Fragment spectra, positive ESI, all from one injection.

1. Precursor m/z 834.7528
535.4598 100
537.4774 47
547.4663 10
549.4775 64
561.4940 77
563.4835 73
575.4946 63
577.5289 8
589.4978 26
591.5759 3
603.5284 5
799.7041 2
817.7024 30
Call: Ion formula C52H100NO6+; adduct and structure open. RT = 1644 s

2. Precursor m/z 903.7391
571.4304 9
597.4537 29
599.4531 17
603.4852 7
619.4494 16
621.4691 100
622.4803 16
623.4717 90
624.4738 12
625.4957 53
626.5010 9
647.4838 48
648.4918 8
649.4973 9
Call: Ion formula probably C57H100NaO6+. This scan alone may not settle the call. RT = 1648 s

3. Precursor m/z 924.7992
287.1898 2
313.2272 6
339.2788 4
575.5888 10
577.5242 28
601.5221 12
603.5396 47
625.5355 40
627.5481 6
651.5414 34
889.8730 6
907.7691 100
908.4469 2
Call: Ion formula C59H106NO6+; adduct and structure open. This scan alone may not settle the call. RT = 1652 s

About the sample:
MS platform: LTQ Velos ETD
Method: LC-MS/MS lipidomics positive mode
Run type: pooled QC
Data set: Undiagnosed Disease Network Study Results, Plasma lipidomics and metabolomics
